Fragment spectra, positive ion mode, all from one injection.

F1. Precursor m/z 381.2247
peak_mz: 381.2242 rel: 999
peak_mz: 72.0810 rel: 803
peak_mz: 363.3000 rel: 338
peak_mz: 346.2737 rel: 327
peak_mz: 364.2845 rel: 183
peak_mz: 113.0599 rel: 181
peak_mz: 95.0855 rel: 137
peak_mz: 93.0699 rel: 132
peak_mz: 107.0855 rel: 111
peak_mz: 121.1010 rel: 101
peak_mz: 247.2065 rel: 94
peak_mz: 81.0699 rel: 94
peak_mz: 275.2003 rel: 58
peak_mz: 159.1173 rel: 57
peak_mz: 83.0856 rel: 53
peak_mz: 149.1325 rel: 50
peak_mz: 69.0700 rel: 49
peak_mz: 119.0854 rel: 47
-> Low-mass fragments fit 159.1173 C12H15+, 149.1325 C11H17+, 121.1010 C9H13+, 119.0854 C9H11+, 113.0599 C6H9O2+, 107.0855 C8H11+, 95.0855 C7H11+, 93.0699 C7H9+, 83.0856 C6H11+, 81.0699 C6H9+, 72.0810 C4H10N+, 69.0700 C5H9+. Formula: undetermined. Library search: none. Retention time: 4.8 min.

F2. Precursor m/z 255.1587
peak_mz: 195.1379 rel: 999 id: C12H19O2+ loss of C2H4O2
peak_mz: 109.1014 rel: 191 id: C8H13+
peak_mz: 151.1481 rel: 131 id: C11H19+
peak_mz: 139.0753 rel: 127 id: C8H11O2+
peak_mz: 149.1328 rel: 95 id: C11H17+
peak_mz: 167.1432 rel: 80 id: C11H19O+ loss of C3H4O3
peak_mz: 137.0959 rel: 46 id: C9H13O+
peak_mz: 107.0854 rel: 43 id: C8H11+
peak_mz: 159.1174 rel: 40
peak_mz: 111.0805 rel: 35
peak_mz: 95.0854 rel: 33
peak_mz: 145.1012 rel: 32
peak_mz: 57.0704 rel: 30
peak_mz: 105.0696 rel: 29
peak_mz: 125.0961 rel: 27
peak_mz: 153.0909 rel: 27
peak_mz: 173.1323 rel: 26
peak_mz: 119.0858 rel: 24
-> Ion C14H23O4+, likely [M+H]+ of C14H22O4; structure open. (p = 0.89). Retention time: 4.8 min.

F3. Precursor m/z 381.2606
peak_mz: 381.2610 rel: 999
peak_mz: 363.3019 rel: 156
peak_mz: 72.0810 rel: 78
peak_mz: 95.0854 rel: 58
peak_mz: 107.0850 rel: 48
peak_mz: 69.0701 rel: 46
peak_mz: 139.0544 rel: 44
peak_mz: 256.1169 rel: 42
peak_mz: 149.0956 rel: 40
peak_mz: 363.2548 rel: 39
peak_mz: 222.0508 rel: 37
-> Tentative composition C20H38NaO5+. A better scan would help confirm this. Retention time: 4.8 min.

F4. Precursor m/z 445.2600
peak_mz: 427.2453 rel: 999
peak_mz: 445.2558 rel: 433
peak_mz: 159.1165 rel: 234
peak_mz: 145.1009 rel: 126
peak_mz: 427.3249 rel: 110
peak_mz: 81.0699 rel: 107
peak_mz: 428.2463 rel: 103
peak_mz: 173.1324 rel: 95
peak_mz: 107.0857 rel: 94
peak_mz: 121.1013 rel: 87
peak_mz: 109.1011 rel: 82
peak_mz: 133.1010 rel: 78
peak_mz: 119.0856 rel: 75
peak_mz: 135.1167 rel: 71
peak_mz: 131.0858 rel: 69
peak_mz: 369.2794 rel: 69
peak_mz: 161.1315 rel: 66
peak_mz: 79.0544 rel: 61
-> Low-mass fragments fit 173.1324 C13H17+, 159.1165 C12H15+, 145.1009 C11H13+, 135.1167 C10H15+, 133.1010 C10H13+, 131.0858 C10H11+, 121.1013 C9H13+, 119.0856 C9H11+, 109.1011 C8H13+, 107.0857 C8H11+, 81.0699 C6H9+, 79.0544 C6H7+. Formula: undetermined. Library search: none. Retention time: 4.8 min.

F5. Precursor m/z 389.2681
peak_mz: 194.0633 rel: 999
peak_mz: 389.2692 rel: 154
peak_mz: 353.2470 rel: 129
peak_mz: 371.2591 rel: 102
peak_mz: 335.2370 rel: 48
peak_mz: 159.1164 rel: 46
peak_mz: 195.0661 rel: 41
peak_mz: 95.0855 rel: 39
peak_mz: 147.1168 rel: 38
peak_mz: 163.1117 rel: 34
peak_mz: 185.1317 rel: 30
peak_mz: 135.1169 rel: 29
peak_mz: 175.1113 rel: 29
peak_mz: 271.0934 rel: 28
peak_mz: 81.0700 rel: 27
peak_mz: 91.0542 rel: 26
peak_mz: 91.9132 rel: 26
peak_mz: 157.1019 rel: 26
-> Ion C24H37O4+, likely [M+H]+ of C24H36O4; structure open. Much of the strong signal is not assigned to this ion. Retention time: 4.8 min.

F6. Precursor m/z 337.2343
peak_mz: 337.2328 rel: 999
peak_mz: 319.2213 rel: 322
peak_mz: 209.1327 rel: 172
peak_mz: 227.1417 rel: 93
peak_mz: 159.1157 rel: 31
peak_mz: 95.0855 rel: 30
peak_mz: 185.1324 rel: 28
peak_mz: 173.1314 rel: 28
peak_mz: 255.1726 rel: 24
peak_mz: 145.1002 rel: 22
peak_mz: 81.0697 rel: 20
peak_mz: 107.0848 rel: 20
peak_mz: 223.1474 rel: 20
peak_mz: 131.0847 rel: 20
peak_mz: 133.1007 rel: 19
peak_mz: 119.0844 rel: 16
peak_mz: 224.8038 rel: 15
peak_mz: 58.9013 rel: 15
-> Low-mass fragments fit 133.1007 C10H13+, 95.0855 C7H11+, 81.0697 C6H9+. Formula: undetermined. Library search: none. Retention time: 4.8 min.

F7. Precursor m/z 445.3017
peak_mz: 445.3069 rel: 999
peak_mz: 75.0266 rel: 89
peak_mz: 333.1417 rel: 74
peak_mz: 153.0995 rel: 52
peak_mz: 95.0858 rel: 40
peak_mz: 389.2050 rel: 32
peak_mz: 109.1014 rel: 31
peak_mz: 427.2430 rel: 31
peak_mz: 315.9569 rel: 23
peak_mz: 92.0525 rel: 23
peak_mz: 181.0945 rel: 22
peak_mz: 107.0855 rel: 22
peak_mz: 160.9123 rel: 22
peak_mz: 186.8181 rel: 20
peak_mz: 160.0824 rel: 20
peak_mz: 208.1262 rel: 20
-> Low-mass fragments fit 109.1014 C8H13+, 107.0855 C8H11+, 95.0858 C7H11+. Formula: undetermined. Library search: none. Retention time: 4.8 min.

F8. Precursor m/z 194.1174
peak_mz: 194.1176 rel: 999 id: C11H16NO2+ (precursor)
peak_mz: 135.0440 rel: 578 id: C8H7O2+ loss of C3H9N
peak_mz: 58.0656 rel: 167 id: C3H8N+
peak_mz: 107.0492 rel: 41 id: C7H7O+ loss of C4H9NO
peak_mz: 119.0853 rel: 17
peak_mz: 130.9886 rel: 17
peak_mz: 133.1010 rel: 16
peak_mz: 175.1475 rel: 14
peak_mz: 95.0854 rel: 13
peak_mz: 91.0538 rel: 12
peak_mz: 81.0699 rel: 11
peak_mz: 183.1001 rel: 10
peak_mz: 105.0698 rel: 9
peak_mz: 107.0855 rel: 9
peak_mz: 147.1160 rel: 9
peak_mz: 67.9628 rel: 8
-> Tentatively (4-carboxyphenyl)methyl-trimethylazanium, C[N+](C)(C)Cc1ccc(C(=O)O)cc1 (C11H16NO2, [M]+). (p = 0.57). Retention time: 4.9 min.
Candidates for C11H16NO2 [M]+, with the chance of each: (4-carboxyphenyl)methyl-trimethylazanium, C[N+](C)(C)Cc1ccc(C(=O)O)cc1: 0.57 | (3-carboxyphenyl)methyl-trimethylazanium, C[N+](C)(C)Cc1cccc(C(=O)O)c1: 0.06 | not listed: 0.37

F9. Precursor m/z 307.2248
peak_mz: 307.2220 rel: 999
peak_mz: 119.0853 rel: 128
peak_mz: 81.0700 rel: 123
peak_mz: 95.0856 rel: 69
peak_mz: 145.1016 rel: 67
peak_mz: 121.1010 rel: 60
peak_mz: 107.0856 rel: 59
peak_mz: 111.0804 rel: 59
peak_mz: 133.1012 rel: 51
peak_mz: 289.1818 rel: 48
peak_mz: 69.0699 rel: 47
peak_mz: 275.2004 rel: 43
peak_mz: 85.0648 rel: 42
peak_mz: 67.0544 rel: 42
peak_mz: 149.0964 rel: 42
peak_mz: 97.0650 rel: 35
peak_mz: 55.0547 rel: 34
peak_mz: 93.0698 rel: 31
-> Low-mass fragments fit 121.1010 C9H13+, 119.0853 C9H11+, 111.0804 C7H11O+, 107.0856 C8H11+, 97.0650 C6H9O+, 95.0856 C7H11+, 93.0698 C7H9+, 85.0648 C5H9O+, 81.0700 C6H9+, 69.0699 C5H9+, 67.0544 C5H7+, 55.0547 C4H7+. Formula: undetermined. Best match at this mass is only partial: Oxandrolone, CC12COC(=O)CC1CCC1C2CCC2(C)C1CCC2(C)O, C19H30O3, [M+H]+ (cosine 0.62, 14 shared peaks). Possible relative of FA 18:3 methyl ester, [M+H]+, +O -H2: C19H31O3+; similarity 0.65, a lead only. Retention time: 4.9 min.

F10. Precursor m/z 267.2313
peak_mz: 267.2324 rel: 999 id: C17H31O2+ (precursor)
peak_mz: 223.1164 rel: 683
peak_mz: 211.1117 rel: 562
peak_mz: 95.0855 rel: 492 id: C7H11+
peak_mz: 81.0701 rel: 464 id: C6H9+
peak_mz: 135.1168 rel: 460 id: C10H15+
peak_mz: 67.0546 rel: 300 id: C5H7+
peak_mz: 214.1119 rel: 290
peak_mz: 109.1010 rel: 281 id: C8H13+
peak_mz: 93.0699 rel: 276 id: C7H9+
peak_mz: 121.1012 rel: 245 id: C9H13+
peak_mz: 232.1228 rel: 181
peak_mz: 149.1320 rel: 180 id: C11H17+
peak_mz: 107.0856 rel: 96 id: C8H11+
peak_mz: 249.1627 rel: 82
peak_mz: 209.1320 rel: 74
peak_mz: 185.1315 rel: 73
peak_mz: 231.2111 rel: 69 id: C17H27+ loss of 2 H2O
-> Ion formula C17H31O2+; adduct and structure open. (p = 0.99). Retention time: 4.9 min.

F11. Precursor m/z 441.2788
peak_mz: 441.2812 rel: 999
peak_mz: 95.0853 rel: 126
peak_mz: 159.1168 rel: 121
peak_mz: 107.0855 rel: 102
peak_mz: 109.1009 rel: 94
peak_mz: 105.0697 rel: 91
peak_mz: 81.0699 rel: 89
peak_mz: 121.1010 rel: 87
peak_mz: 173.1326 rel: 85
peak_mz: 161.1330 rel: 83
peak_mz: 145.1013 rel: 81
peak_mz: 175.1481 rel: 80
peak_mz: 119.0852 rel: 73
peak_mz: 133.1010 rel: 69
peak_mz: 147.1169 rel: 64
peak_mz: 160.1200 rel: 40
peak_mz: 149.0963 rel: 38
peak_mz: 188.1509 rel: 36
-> Formula candidates: C31H37O2+ 0.80. Assuming C31H37O2+: main product ions: 175.1481 C13H19+, 173.1326 C13H17+, 161.1330 C12H17+, 159.1168 C12H15+, 149.0963 C10H13O+, 147.1169 C11H15+, 145.1013 C11H13+, 133.1010 C10H13+, 121.1010 C9H13+, 119.0852 C9H11+, 109.1009 C8H13+, 107.0855 C8H11+, 105.0697 C8H9+, 95.0853 C7H11+, 81.0699 C6H9+. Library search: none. Retention time: 4.9 min.

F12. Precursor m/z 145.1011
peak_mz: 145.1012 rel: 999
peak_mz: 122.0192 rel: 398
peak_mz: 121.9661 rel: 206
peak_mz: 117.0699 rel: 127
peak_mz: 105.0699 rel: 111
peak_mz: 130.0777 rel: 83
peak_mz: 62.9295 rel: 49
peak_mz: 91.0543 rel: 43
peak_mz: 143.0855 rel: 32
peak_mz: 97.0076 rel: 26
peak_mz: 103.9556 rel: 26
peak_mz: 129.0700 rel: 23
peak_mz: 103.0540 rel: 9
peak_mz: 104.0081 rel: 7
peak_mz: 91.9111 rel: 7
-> Ion formula C11H13+; adduct and structure open. A better scan would help confirm this. Retention time: 4.9 min.

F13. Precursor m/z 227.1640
peak_mz: 171.1169 rel: 999
peak_mz: 71.0494 rel: 688 id: C4H7O+
peak_mz: 81.0701 rel: 436 id: C6H9+
peak_mz: 185.1327 rel: 362
peak_mz: 157.1016 rel: 331 id: C12H13+ loss of CH10O3
peak_mz: 143.0850 rel: 177 id: C11H11+ loss of C2H12O3
peak_mz: 135.1169 rel: 166 id: C10H15+ loss of C3H8O3
peak_mz: 93.0699 rel: 162 id: C7H9+
peak_mz: 95.0855 rel: 151 id: C7H11+
peak_mz: 149.1324 rel: 137 id: C11H17+ loss of C2H6O3
peak_mz: 133.1010 rel: 109 id: C10H13+ loss of C3H10O3
peak_mz: 159.1177 rel: 102 id: C12H15+ loss of CH8O3
peak_mz: 204.8938 rel: 98
peak_mz: 91.9109 rel: 98
peak_mz: 107.0858 rel: 97 id: C8H11+
peak_mz: 67.0547 rel: 90 id: C5H7+
peak_mz: 69.0702 rel: 89 id: C5H9+
peak_mz: 91.0540 rel: 85 id: C7H7+
-> Ion formula C13H23O3+; adduct and structure open. (p = 0.95). Retention time: 5.0 min.

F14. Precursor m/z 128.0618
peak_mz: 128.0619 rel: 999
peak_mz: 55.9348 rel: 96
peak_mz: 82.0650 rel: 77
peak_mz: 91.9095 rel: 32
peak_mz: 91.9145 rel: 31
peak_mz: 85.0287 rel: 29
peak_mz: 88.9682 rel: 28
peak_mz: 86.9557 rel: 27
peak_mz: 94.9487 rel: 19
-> Reads as inorganic or metal-containing ion. A better scan would help confirm this. (p = 0.78). Retention time: 5.0 min.

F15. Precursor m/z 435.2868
peak_mz: 139.0502 rel: 999 id: C6H7N2O2+
peak_mz: 435.2843 rel: 824 id: C24H39N2O5+ (precursor)
peak_mz: 121.0396 rel: 246 id: C6H5N2O+
peak_mz: 417.2750 rel: 239 id: C24H37N2O4+ loss of H2O
peak_mz: 121.1013 rel: 150 id: C9H13+
peak_mz: 81.0701 rel: 136 id: C6H9+
peak_mz: 139.1117 rel: 115 id: C9H15O+
peak_mz: 95.0858 rel: 104 id: C7H11+
peak_mz: 124.0389 rel: 81 id: C6H6NO2+
peak_mz: 93.0698 rel: 73 id: C7H9+
peak_mz: 69.0700 rel: 72 id: C5H9+
peak_mz: 107.0853 rel: 62 id: C8H11+
peak_mz: 173.1320 rel: 58 id: C13H17+
peak_mz: 145.1008 rel: 57 id: C11H13+
peak_mz: 67.0544 rel: 55 id: C5H7+
peak_mz: 109.1009 rel: 54 id: C8H13+
peak_mz: 187.1478 rel: 50 id: C14H19+
peak_mz: 159.1167 rel: 48 id: C12H15+
-> Ion C24H39N2O5+, likely [M+H]+ of C24H38N2O5; structure open. (p = 0.87). Retention time: 5.0 min.

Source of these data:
Sample origin: Mus musculus
Acquired on: Q Exactive
Preparation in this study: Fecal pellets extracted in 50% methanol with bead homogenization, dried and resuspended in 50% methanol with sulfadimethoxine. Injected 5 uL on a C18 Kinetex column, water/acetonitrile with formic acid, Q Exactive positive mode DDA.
Strain: C57BL/6N
Social defeat: SHC
Material: feces
Latitude and longitude as deposited: 40.10 N, 107.25 W
Method: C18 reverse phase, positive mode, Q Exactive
Time: day -1
Treatment: vehicle (borate-buffered saline)
Setting: normal light:dark cycle
Title: ONR Primary - Stool
